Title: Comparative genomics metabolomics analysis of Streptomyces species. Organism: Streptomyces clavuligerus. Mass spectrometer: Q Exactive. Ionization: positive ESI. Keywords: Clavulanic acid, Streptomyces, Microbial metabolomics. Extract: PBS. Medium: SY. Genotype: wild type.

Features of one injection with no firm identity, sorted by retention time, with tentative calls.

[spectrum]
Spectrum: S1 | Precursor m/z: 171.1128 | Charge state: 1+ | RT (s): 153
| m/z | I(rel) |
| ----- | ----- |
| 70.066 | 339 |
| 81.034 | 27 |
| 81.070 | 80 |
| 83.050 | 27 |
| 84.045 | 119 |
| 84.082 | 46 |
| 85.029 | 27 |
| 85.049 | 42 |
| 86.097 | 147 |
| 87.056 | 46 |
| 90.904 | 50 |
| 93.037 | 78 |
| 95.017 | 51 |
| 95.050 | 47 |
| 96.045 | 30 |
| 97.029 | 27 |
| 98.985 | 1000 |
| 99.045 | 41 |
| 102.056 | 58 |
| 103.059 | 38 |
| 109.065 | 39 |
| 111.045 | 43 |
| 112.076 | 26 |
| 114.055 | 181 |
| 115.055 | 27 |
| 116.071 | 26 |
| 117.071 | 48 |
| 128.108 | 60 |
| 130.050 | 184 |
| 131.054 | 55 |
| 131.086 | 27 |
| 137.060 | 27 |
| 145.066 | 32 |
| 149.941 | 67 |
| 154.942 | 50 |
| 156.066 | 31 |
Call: Ion C8H15N2O2+, likely [M+H]+ of C8H14N2O2; structure open. Much of the strong signal is not assigned to this ion.

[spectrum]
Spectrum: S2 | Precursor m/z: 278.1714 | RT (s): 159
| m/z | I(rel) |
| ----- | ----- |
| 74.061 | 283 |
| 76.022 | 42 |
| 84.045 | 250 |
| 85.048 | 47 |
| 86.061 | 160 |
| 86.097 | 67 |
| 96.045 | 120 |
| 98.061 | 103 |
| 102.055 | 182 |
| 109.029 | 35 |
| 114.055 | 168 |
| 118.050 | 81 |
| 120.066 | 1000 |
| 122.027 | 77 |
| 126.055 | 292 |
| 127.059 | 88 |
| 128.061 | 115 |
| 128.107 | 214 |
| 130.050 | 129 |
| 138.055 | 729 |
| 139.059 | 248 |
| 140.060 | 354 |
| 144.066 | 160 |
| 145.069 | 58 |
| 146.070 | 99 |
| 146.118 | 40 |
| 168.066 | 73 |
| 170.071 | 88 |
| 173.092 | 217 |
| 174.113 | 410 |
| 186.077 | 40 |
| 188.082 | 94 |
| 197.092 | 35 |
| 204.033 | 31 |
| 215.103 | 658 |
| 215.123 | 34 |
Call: Small ions: 174.113 C8H16NO3+, 173.092 C7H13N2O3+, 144.066 C6H10NO3+, 130.050 C5H8NO3+, 128.107 C7H14NO+, 126.055 C6H8NO2+, 120.066 C4H10NO3+, 118.050 C4H8NO3+, 114.055 C5H8NO2+, 102.055 C4H8NO2+, 98.061 C5H8NO+, 96.045 C5H6NO+, 86.061 C4H8NO+, 84.045 C4H6NO+, 74.061 C3H8NO+. Possible markers: 84.045 (glutamate or glutamine fragment).

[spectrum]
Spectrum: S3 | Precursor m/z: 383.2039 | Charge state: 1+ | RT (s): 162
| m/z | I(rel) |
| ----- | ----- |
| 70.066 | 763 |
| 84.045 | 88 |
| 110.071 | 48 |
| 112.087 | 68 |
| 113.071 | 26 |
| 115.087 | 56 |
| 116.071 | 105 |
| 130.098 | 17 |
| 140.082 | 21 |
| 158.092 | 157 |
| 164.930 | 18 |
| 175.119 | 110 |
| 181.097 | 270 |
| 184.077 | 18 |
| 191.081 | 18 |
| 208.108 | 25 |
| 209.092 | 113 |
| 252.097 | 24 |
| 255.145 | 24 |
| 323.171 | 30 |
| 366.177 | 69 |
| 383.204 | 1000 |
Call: Tentatively PyroGlu-Pro-Arg, NC(N)=NCCCC(NC(=O)C1CCCN1C(=O)C1CCC(=O)N1)C(=O)O or a related isomer (C16H26N6O5, [M+H]+). Likely class: Polypeptides.
Candidates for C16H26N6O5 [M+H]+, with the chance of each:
- 0.56 PyroGlu-Pro-Arg, NC(N)=NCCCC(NC(=O)C1CCCN1C(=O)C1CCC(=O)N1)C(=O)O
- 0.44 other
Peak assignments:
- m/z 383.204 C16H27N6O5+ precursor
- m/z 366.177 C16H24N5O5+
- m/z 209.092 C10H13N2O3+
- m/z 181.097 C9H13N2O2+
- m/z 175.119 C6H15N4O2+
- m/z 158.092 C6H12N3O2+
- m/z 116.071 C5H10NO2+
- m/z 115.087 C5H11N2O+
- m/z 112.087 C5H10N3+
- m/z 110.071 C5H8N3+
- m/z 84.045 C4H6NO+
- m/z 70.066 C4H8N+

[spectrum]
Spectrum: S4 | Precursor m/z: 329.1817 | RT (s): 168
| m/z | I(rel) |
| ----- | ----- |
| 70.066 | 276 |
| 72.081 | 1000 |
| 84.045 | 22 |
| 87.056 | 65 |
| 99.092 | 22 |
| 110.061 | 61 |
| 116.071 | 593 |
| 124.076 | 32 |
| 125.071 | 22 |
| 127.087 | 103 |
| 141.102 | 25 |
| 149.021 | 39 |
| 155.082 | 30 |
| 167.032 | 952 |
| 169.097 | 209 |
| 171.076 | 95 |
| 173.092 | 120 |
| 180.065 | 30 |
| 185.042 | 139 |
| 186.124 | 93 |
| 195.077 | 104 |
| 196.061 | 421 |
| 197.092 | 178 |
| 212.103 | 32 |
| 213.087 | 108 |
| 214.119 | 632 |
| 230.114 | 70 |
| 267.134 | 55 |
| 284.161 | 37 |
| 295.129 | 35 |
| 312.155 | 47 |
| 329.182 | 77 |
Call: Tentatively Val-Asn-Pro, CC(C)C(N)C(=O)NC(CC(N)=O)C(=O)N1CCCC1C(=O)O or a related isomer (C14H24N4O5, [M+H]+). Likely class: Polypeptides.
Candidates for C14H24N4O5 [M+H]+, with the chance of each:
- 0.50 Val-Asn-Pro, CC(C)C(N)C(=O)NC(CC(N)=O)C(=O)N1CCCC1C(=O)O
- 0.50 other
Peak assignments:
- m/z 329.182 C14H25N4O5+ precursor
- m/z 267.134 C13H19N2O4+
- m/z 230.114 C9H16N3O4+
- m/z 214.119 C9H16N3O3+
- m/z 213.087 C9H13N2O4+
- m/z 197.092 C9H13N2O3+
- m/z 196.061 C9H10NO4+
- m/z 195.077 C9H11N2O3+
- m/z 186.124 C8H16N3O2+
- m/z 173.092 C7H13N2O3+
- m/z 171.076 C7H11N2O3+
- m/z 169.097 C8H13N2O2+
- m/z 127.087 C6H11N2O+
- m/z 116.071 C5H10NO2+
- m/z 110.061 C6H8NO+
- m/z 87.056 C3H7N2O+
- m/z 72.081 C4H10N+
- m/z 70.066 C4H8N+

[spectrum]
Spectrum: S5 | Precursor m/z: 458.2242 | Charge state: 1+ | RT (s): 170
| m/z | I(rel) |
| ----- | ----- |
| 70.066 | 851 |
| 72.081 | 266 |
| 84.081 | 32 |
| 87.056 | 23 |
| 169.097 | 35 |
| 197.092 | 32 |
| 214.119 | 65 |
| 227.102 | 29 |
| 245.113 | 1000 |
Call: Tentative composition C19H32N5O8+.
Candidates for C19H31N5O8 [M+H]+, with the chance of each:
- 0.09 CC(C)C(N)C(=O)NC(CC(N)=O)C(=O)N1CCCC1C(=O)NC(CCC(=O)O)C(=O)O (in silico)
- 0.05 CC(C)C(NC(=O)C(N)CC(N)=O)C(=O)N1CCCC1C(=O)NC(CCC(=O)O)C(=O)O (in silico)
- 0.86 other
Peak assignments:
- m/z 245.113 C10H17N2O5+
- m/z 214.119 C9H16N3O3+
- m/z 72.081 C4H10N+
- m/z 70.066 C4H8N+

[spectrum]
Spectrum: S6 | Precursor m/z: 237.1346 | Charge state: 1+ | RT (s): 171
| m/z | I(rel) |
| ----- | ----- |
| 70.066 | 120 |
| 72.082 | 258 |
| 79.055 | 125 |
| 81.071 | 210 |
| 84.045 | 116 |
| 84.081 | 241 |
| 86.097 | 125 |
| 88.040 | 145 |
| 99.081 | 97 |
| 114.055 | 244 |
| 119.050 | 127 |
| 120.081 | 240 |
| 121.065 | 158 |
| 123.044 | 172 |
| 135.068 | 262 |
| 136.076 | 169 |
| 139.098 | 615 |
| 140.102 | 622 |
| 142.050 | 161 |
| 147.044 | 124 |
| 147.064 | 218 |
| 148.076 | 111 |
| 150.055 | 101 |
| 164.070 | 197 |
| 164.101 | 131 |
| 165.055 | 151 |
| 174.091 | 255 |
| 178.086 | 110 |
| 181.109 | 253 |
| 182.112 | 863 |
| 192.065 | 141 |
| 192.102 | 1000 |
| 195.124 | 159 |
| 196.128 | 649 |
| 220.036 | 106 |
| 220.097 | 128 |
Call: Tentative composition C11H17N4O2+. This ion alone may not settle the call.

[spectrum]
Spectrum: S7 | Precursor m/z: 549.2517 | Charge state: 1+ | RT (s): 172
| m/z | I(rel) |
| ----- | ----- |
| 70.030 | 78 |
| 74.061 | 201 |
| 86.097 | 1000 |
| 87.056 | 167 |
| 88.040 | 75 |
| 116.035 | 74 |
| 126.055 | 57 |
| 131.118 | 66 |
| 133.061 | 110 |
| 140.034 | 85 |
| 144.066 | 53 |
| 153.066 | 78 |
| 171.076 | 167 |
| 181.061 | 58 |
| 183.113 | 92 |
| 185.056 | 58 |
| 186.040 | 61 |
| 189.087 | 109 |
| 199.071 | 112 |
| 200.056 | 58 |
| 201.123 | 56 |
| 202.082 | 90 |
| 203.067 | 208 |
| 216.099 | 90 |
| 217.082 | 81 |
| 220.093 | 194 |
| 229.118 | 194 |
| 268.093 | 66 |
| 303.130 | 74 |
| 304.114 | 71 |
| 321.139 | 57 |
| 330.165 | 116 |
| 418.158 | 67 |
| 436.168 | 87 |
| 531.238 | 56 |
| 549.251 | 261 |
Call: Tentative composition C21H37N6O11+.
Peak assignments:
- m/z 549.251 C21H37N6O11+ precursor
- m/z 436.168 C15H26N5O10+
- m/z 418.158 C15H24N5O9+
- m/z 304.114 C11H18N3O7+
- m/z 268.093 C11H14N3O5+
- m/z 229.118 C10H17N2O4+
- m/z 220.093 C7H14N3O5+
- m/z 217.082 C8H13N2O5+
- m/z 216.099 C8H14N3O4+
- m/z 203.067 C7H11N2O5+
- m/z 202.082 C7H12N3O4+
- m/z 201.123 C9H17N2O3+
- m/z 199.071 C8H11N2O4+
- m/z 189.087 C7H13N2O4+
- m/z 186.040 C7H8NO5+
- m/z 185.056 C7H9N2O4+
- m/z 183.113 C9H15N2O2+
- m/z 181.061 C8H9N2O3+
- m/z 171.076 C7H11N2O3+
- m/z 153.066 C7H9N2O2+
- m/z 144.066 C6H10NO3+
- m/z 140.034 C6H6NO3+
- m/z 133.061 C4H9N2O3+
- m/z 131.118 C6H15N2O+
- m/z 126.055 C6H8NO2+
- m/z 116.035 C4H6NO3+
- m/z 88.040 C3H6NO2+
- m/z 87.056 C3H7N2O+
- m/z 86.097 C5H12N+
- m/z 74.061 C3H8NO+
- m/z 70.030 C3H4NO+

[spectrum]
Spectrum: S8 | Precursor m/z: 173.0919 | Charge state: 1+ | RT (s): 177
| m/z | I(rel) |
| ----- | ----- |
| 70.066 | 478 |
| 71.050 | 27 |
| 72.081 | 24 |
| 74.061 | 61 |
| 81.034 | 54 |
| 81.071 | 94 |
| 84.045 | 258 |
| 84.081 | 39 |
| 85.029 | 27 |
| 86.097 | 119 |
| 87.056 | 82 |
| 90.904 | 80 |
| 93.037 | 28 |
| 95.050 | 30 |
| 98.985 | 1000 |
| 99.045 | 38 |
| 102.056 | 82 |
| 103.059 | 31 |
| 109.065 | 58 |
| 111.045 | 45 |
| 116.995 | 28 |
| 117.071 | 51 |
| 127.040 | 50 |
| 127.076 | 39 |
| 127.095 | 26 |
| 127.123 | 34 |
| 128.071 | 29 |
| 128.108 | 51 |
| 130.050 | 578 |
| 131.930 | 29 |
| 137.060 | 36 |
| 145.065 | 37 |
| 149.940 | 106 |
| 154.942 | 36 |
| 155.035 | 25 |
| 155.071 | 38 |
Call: Ion C7H13N2O3+, likely [M+H]+ of C7H12N2O3; structure open.
Peak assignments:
- m/z 130.050 C5H8NO3+
- m/z 127.040 C6H7O3+
- m/z 111.045 C6H7O2+
- m/z 102.056 C4H8NO2+
- m/z 87.056 C3H7N2O+
- m/z 86.097 C5H12N+
- m/z 84.045 C4H6NO+
- m/z 81.071 C6H9+
- m/z 81.034 C5H5O+
- m/z 74.061 C3H8NO+
- m/z 70.066 C4H8N+

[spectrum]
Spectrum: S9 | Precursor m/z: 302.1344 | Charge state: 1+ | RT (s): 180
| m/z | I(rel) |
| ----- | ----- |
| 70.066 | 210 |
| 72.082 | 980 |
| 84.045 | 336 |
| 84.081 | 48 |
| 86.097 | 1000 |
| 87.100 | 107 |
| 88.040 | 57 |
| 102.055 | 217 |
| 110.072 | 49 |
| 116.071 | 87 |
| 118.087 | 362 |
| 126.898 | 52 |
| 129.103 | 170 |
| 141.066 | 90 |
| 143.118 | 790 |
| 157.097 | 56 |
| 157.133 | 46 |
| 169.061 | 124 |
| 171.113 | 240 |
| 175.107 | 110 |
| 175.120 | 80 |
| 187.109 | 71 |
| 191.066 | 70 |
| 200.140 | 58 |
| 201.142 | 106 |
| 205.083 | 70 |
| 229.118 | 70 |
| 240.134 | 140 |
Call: Tentative composition C12H20N3O6+. This ion alone may not settle the call.
Peak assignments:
- m/z 229.118 C10H17N2O4+
- m/z 205.083 C7H13N2O5+
- m/z 200.140 C9H18N3O2+
- m/z 191.066 C6H11N2O5+
- m/z 187.109 C8H15N2O3+
- m/z 171.113 C8H15N2O2+
- m/z 169.061 C7H9N2O3+
- m/z 157.133 C8H17N2O+
- m/z 157.097 C7H13N2O2+
- m/z 143.118 C7H15N2O+
- m/z 141.066 C6H9N2O2+
- m/z 129.103 C6H13N2O+
- m/z 118.087 C5H12NO2+
- m/z 116.071 C5H10NO2+
- m/z 110.072 C5H8N3+
- m/z 102.055 C4H8NO2+
- m/z 88.040 C3H6NO2+
- m/z 86.097 C5H12N+
- m/z 84.081 C5H10N+
- m/z 84.045 C4H6NO+
- m/z 72.082 C4H10N+
- m/z 70.066 C4H8N+

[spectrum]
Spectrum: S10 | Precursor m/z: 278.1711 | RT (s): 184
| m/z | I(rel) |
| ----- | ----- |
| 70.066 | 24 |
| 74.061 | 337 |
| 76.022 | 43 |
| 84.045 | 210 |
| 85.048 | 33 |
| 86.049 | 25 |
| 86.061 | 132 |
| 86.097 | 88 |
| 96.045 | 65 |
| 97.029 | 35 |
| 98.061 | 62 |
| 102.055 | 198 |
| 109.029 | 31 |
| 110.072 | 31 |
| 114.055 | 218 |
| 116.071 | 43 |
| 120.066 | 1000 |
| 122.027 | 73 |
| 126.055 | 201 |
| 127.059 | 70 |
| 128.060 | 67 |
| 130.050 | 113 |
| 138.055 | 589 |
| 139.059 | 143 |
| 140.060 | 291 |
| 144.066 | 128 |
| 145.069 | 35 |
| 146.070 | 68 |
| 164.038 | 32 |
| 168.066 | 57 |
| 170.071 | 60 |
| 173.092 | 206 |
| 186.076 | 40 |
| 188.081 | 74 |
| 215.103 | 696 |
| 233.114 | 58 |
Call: Small ions: 173.092 C7H13N2O3+, 144.066 C6H10NO3+, 130.050 C5H8NO3+, 126.055 C6H8NO2+, 120.066 C4H10NO3+, 114.055 C5H8NO2+, 102.055 C4H8NO2+, 98.061 C5H8NO+, 86.097 C5H12N+, 86.061 C4H8NO+, 84.045 C4H6NO+. Possible markers: 84.045 (glutamate or glutamine fragment).

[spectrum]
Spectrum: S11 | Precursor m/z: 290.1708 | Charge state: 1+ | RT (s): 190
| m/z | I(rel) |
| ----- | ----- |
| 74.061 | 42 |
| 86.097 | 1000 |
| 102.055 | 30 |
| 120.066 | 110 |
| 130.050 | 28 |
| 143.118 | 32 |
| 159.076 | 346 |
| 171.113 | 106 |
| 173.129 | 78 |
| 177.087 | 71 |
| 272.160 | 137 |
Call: Tentatively Ile-Ser-Ala, CCC(C)C(N)C(=O)NC(CO)C(=O)NC(C)C(=O)O or a related isomer (C12H23N3O5, [M+H]+).
Candidates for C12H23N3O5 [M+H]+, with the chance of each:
- 0.27 Ile-Ser-Ala, CCC(C)C(N)C(=O)NC(CO)C(=O)NC(C)C(=O)O
- 0.09 Leu-Ser-Ala, CC(C)CC(N)C(=O)NC(CO)C(=O)NC(C)C(=O)O
- 0.64 other
Peak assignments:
- m/z 272.160 C12H22N3O4+
- m/z 177.087 C6H13N2O4+
- m/z 173.129 C8H17N2O2+
- m/z 171.113 C8H15N2O2+
- m/z 159.076 C6H11N2O3+
- m/z 120.066 C4H10NO3+
- m/z 86.097 C5H12N+
- m/z 74.061 C3H8NO+

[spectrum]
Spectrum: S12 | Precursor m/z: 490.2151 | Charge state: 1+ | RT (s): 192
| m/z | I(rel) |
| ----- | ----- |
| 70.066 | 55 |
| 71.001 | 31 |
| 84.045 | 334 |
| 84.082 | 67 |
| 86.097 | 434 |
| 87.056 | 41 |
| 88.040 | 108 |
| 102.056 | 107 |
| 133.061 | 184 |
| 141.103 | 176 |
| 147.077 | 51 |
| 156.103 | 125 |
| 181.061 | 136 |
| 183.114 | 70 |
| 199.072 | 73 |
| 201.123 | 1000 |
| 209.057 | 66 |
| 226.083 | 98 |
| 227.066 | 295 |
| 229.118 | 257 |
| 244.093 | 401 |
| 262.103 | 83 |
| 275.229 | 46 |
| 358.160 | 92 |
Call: Small ions: 147.077 C5H11N2O3+, 141.103 C7H13N2O+, 86.097 C5H12N+, 84.045 C4H6NO+. Possible markers: 86.097 (leucine or isoleucine immonium), 84.045 (glutamate or glutamine fragment).

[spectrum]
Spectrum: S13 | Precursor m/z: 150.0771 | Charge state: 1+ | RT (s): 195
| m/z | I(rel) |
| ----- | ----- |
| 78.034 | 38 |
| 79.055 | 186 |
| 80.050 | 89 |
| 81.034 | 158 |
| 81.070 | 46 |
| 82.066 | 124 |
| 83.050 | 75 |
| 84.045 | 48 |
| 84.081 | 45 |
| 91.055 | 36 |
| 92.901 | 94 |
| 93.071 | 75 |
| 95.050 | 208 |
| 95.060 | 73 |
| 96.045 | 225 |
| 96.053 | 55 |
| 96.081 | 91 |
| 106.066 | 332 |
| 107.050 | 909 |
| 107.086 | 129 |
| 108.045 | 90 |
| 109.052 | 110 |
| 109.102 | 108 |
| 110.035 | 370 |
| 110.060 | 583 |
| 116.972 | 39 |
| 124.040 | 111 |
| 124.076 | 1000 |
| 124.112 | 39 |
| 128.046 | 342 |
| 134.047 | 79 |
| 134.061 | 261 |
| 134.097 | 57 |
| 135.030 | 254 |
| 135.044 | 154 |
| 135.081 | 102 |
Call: Tentative composition C6H8N5+. This scan alone may not settle the call. Much of the strong signal is not assigned to this ion.

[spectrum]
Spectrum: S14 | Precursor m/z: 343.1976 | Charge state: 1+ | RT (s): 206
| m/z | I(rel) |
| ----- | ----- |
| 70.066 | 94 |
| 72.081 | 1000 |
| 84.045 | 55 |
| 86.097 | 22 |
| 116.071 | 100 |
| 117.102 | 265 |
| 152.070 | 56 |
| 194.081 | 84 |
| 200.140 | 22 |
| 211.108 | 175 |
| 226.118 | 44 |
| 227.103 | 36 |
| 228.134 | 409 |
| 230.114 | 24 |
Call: Tentatively Val-Gln-Pro, CC(C)C(N)C(=O)NC(CCC(N)=O)C(=O)N1CCCC1C(=O)O or a related isomer (C15H26N4O5, [M+H]+). Likely class: Carboxylic acids and derivatives.
Candidates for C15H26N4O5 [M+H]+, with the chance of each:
- 0.55 Val-Gln-Pro, CC(C)C(N)C(=O)NC(CCC(N)=O)C(=O)N1CCCC1C(=O)O
- 0.45 other
Peak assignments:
- m/z 228.134 C10H18N3O3+
- m/z 226.118 C10H16N3O3+
- m/z 211.108 C10H15N2O3+
- m/z 194.081 C10H12NO3+
- m/z 152.070 C8H10NO2+
- m/z 117.102 C5H13N2O+
- m/z 116.071 C5H10NO2+
- m/z 84.045 C4H6NO+
- m/z 72.081 C4H10N+
- m/z 70.066 C4H8N+

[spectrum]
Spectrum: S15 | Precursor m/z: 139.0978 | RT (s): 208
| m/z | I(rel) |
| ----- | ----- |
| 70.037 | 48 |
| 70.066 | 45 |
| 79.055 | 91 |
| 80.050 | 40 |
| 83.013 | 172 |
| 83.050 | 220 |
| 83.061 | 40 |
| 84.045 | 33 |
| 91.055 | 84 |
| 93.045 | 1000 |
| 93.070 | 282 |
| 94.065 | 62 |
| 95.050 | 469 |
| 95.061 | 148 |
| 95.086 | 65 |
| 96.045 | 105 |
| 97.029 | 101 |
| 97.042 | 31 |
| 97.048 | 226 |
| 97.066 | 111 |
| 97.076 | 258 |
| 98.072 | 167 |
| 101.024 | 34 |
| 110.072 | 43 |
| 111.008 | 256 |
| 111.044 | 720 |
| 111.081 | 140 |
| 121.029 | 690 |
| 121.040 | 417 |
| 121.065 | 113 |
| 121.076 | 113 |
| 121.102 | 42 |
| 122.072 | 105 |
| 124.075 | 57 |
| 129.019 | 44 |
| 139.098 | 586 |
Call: Ion C6H11N4+, likely [M+H]+ of C6H10N4; structure open.

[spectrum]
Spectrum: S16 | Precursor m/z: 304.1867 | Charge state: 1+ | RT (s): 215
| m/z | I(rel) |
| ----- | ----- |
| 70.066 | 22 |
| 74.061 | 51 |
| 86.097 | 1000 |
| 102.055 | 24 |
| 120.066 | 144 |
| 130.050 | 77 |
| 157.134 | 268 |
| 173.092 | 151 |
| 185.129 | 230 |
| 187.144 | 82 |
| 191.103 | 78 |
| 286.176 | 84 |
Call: Ion C13H26N3O5+, likely [M+H]+ of C13H25N3O5; structure open.
Candidates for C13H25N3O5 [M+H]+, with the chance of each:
- 0.23 Ile-Ala-Thr, CCC(C)C(N)C(=O)NC(C)C(=O)NC(C(=O)O)C(C)O
- 0.04 Ile-Thr-Ala, CCC(C)C(N)C(=O)NC(C(=O)NC(C)C(=O)O)C(C)O
- 0.73 other
Peak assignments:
- m/z 286.176 C13H24N3O4+
- m/z 191.103 C7H15N2O4+
- m/z 187.144 C9H19N2O2+
- m/z 185.129 C9H17N2O2+
- m/z 173.092 C7H13N2O3+
- m/z 157.134 C8H17N2O+
- m/z 130.050 C5H8NO3+
- m/z 120.066 C4H10NO3+
- m/z 86.097 C5H12N+
- m/z 74.061 C3H8NO+
